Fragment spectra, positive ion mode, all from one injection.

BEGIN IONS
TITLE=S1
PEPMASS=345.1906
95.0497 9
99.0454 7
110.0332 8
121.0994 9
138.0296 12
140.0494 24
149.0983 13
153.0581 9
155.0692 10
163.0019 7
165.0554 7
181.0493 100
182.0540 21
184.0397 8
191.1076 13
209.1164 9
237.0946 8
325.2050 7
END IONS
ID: Ion formula probably C17H29O7+. Confidence 0.77. It comes off at 166 s.

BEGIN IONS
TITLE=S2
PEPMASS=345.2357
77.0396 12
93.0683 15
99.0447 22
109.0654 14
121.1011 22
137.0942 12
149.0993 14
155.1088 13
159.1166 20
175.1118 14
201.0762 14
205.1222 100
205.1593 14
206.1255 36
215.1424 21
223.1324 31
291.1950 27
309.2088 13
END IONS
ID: Fragments with one fitting formula: 159.1166 C12H15+, 121.1011 C9H13+, 99.0447 C5H7O2+. It comes off at 242 s.

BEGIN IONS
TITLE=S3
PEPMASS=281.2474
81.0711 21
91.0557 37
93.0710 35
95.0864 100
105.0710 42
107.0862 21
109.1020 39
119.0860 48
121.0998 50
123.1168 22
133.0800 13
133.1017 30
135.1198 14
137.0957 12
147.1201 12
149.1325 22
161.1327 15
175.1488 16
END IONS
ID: A weak lead: FA 18:2, C18H32O2, [M+H]+. Confidence 0.55. It comes off at 436 s.

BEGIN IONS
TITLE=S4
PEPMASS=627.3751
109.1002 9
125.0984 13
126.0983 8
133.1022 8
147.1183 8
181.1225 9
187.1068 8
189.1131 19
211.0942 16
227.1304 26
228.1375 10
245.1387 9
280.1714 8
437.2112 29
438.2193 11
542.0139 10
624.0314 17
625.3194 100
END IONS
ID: Fragments with one fitting formula: 133.1022 C10H13+. It comes off at 339 s.

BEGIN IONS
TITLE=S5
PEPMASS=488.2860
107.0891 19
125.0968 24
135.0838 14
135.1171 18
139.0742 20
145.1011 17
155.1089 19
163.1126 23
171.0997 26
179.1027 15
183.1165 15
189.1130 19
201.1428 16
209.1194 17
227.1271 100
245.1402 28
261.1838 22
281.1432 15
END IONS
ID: Fragments with one fitting formula: 163.1126 C11H15O+, 135.1171 C10H15+, 125.0968 C8H13O+. It comes off at 281 s.

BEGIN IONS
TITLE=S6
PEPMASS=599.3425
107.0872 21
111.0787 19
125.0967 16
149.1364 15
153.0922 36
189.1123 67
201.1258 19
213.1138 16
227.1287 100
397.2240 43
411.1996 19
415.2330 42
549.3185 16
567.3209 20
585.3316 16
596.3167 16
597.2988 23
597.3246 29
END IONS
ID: Fragments with one fitting formula: 125.0967 C8H13O+. It comes off at 319 s.

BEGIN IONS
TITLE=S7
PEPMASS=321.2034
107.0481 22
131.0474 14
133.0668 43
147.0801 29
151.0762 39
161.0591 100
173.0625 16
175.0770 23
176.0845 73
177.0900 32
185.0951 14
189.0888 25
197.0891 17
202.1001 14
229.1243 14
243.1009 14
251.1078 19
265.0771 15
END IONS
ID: Unassigned. It comes off at 315 s.

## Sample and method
Organism or sample type: Homo sapiens
Mass spectrometer: maXis
Side: Left
Treatment: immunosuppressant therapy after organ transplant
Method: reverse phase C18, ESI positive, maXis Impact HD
Time: lab visit
Extract: methanol 100%
Material: face skin swab
Clinical group: transplant recipients, chronic illness
Data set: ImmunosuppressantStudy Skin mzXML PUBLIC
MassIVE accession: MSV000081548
